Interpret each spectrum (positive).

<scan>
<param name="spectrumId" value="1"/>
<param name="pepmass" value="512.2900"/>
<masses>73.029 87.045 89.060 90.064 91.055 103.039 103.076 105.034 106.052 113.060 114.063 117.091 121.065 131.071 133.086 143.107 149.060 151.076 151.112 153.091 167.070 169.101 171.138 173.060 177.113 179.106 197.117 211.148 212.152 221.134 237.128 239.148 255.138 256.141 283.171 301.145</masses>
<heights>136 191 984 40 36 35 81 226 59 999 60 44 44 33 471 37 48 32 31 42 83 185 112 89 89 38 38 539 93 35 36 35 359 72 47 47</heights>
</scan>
Low-mass fragments fit 113.060 C6H9O2+, 103.076 C5H11O2+, 89.060 C4H9O2+, 87.045 C4H7O2+, 73.029 C3H5O2+. No formula scored well. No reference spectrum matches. RT 834 s.

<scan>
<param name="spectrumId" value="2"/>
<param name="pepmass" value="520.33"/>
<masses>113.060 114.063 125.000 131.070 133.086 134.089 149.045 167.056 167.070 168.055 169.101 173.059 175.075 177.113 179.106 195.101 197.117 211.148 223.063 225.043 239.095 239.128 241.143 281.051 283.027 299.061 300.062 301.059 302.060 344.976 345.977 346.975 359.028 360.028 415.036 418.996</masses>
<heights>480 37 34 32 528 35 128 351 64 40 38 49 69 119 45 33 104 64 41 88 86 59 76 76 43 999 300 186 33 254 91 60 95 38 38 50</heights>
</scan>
Likely siloxane background ion. Confidence 0.95. RT 835 s.

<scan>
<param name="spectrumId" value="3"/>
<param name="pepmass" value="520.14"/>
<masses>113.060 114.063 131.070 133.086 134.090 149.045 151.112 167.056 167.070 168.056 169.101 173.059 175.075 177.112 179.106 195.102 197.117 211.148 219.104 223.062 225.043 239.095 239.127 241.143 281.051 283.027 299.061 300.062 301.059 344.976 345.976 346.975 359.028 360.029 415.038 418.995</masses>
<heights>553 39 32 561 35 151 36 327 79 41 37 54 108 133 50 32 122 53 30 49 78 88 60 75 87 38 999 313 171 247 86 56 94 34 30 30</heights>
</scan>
Likely siloxane background ion. Confidence 0.95. RT 832 s.

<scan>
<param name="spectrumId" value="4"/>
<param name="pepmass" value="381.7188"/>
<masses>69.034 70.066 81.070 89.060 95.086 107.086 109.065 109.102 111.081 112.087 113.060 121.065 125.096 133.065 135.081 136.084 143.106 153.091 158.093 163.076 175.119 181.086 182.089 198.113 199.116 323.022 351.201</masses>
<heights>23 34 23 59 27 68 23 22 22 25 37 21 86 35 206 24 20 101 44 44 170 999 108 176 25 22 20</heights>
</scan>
Low-mass fragments fit 125.096 C8H13O+, 107.086 C8H11+, 89.060 C4H9O2+. No formula scored well. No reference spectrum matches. RT 833 s.

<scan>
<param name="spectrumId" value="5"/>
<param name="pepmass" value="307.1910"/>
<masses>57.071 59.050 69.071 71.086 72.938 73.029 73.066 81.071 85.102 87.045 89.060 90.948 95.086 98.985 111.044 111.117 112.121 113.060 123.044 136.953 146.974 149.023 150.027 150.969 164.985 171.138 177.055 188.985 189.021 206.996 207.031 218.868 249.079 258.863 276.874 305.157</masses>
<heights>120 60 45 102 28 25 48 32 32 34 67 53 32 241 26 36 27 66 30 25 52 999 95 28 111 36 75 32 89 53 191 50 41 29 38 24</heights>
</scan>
Low-mass fragments fit 113.060 C6H9O2+, 89.060 C4H9O2+, 71.086 C5H11+, 59.050 C3H7O+. No formula scored well. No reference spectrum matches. RT 833 s.

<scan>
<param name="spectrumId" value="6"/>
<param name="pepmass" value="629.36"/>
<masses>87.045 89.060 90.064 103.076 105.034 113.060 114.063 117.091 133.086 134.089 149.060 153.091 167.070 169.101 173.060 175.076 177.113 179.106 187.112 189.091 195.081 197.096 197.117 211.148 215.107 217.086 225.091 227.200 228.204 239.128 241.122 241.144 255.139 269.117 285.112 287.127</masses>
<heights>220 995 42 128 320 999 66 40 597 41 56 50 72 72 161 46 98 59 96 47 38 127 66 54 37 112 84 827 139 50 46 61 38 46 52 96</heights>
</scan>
Low-mass fragments fit 113.060 C6H9O2+, 103.076 C5H11O2+, 89.060 C4H9O2+, 87.045 C4H7O2+. No formula scored well. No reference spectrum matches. RT 835 s.

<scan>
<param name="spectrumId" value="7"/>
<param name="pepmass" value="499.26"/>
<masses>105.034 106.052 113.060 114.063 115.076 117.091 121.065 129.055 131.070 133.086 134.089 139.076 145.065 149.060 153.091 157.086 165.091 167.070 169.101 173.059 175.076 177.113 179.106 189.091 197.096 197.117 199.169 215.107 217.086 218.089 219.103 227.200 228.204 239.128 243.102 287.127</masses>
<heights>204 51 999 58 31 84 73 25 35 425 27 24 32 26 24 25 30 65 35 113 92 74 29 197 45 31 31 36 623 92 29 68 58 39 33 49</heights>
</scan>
Low-mass fragments fit 121.065 C8H9O+, 117.091 C6H13O2+, 113.060 C6H9O2+. No formula scored well. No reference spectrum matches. RT 838 s.

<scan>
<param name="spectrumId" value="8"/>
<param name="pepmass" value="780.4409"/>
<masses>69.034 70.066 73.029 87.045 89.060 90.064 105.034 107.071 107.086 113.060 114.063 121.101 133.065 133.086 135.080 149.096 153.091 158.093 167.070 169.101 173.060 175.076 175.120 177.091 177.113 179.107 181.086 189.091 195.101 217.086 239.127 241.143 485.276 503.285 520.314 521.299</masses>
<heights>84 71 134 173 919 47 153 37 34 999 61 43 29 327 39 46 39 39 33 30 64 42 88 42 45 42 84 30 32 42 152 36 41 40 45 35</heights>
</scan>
Low-mass fragments fit 113.060 C6H9O2+, 89.060 C4H9O2+, 87.045 C4H7O2+, 73.029 C3H5O2+, 70.066 C4H8N+, 69.034 C4H5O+. No formula scored well. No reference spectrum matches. RT 832 s.

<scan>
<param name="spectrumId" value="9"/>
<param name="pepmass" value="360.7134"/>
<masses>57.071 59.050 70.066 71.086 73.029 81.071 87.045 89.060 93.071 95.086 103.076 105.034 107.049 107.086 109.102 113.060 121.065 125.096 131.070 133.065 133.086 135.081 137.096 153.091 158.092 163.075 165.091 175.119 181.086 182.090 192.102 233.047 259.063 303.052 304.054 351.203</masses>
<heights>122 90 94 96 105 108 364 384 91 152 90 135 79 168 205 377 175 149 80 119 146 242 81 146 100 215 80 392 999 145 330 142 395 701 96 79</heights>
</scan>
Low-mass fragments fit 133.065 C9H9O+, 131.070 C6H11O3+, 125.096 C8H13O+, 121.065 C8H9O+, 113.060 C6H9O2+, 109.102 C8H13+, 107.086 C8H11+, 107.049 C7H7O+, 103.076 C5H11O2+, 95.086 C7H11+, 93.071 C7H9+, 89.060 C4H9O2+, 87.045 C4H7O2+, 81.071 C6H9+, 73.029 C3H5O2+, 71.086 C5H11+, 70.066 C4H8N+, 59.050 C3H7O+, 57.071 C4H9+. No formula scored well. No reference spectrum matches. RT 832 s.

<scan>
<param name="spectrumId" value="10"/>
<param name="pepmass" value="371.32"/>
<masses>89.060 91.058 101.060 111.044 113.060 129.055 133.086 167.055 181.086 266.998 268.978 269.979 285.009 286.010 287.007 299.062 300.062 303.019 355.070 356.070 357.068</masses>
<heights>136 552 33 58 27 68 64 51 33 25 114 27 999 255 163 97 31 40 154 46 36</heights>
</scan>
Likely siloxane background ion. Confidence 0.95. RT 836 s.

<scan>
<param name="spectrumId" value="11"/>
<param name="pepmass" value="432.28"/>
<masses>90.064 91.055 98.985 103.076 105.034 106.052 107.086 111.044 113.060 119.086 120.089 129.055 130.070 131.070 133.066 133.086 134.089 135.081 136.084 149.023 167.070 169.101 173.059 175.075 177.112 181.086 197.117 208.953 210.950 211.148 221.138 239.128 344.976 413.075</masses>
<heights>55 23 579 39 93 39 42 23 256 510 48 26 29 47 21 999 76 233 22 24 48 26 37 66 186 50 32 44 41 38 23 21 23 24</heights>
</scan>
Low-mass fragments fit 119.086 C9H11+, 113.060 C6H9O2+. No formula scored well. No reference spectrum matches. RT 835 s.

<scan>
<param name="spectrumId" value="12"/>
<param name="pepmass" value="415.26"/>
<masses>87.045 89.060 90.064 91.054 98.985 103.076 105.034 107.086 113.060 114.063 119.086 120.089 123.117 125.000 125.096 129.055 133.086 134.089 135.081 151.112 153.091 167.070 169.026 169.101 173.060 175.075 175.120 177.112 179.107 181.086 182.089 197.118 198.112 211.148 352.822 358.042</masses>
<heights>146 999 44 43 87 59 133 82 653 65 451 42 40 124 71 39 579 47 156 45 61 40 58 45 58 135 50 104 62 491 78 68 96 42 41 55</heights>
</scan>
Low-mass fragments fit 125.096 C8H13O+, 119.086 C9H11+, 113.060 C6H9O2+, 107.086 C8H11+, 103.076 C5H11O2+, 89.060 C4H9O2+, 87.045 C4H7O2+. No formula scored well. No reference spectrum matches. RT 840 s.

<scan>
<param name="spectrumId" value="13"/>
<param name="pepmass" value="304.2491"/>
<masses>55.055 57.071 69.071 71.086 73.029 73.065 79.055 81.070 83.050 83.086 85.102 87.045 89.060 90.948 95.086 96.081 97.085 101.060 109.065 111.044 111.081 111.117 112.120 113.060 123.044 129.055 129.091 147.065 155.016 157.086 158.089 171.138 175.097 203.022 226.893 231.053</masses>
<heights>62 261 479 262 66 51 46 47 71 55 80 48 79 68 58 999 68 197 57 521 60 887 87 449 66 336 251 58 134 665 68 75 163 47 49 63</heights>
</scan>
Low-mass fragments fit 129.091 C7H13O2+, 111.117 C8H15+, 101.060 C5H9O2+, 96.081 C6H10N+, 95.086 C7H11+, 89.060 C4H9O2+, 85.102 C6H13+, 83.086 C6H11+, 83.050 C5H7O+, 73.065 C4H9O+, 73.029 C3H5O2+, 71.086 C5H11+, 69.071 C5H9+, 57.071 C4H9+, 55.055 C4H7+. No formula scored well. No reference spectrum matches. RT 834 s.

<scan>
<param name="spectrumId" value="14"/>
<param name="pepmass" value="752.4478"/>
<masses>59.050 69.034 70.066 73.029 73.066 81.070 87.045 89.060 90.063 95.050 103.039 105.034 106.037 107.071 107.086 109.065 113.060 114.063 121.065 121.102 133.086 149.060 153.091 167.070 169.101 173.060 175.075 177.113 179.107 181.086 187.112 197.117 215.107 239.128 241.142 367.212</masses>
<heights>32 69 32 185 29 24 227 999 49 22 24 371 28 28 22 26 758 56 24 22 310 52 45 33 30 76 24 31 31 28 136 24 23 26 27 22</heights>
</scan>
Low-mass fragments fit 113.060 C6H9O2+, 89.060 C4H9O2+, 87.045 C4H7O2+, 73.029 C3H5O2+, 69.034 C4H5O+. No formula scored well. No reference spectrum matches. RT 838 s.

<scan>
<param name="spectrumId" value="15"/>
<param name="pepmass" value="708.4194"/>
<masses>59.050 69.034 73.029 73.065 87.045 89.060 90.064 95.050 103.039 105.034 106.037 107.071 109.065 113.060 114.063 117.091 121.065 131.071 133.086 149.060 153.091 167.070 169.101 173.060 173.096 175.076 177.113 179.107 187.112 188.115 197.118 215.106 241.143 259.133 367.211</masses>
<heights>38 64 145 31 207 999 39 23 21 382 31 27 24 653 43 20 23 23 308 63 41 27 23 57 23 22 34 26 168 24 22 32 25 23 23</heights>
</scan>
Low-mass fragments fit 113.060 C6H9O2+, 89.060 C4H9O2+, 87.045 C4H7O2+, 73.029 C3H5O2+, 69.034 C4H5O+. No formula scored well. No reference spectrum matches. RT 836 s.

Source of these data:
Organism or sample type: Theonella swinhoei
Instrument: Q Exactive
Study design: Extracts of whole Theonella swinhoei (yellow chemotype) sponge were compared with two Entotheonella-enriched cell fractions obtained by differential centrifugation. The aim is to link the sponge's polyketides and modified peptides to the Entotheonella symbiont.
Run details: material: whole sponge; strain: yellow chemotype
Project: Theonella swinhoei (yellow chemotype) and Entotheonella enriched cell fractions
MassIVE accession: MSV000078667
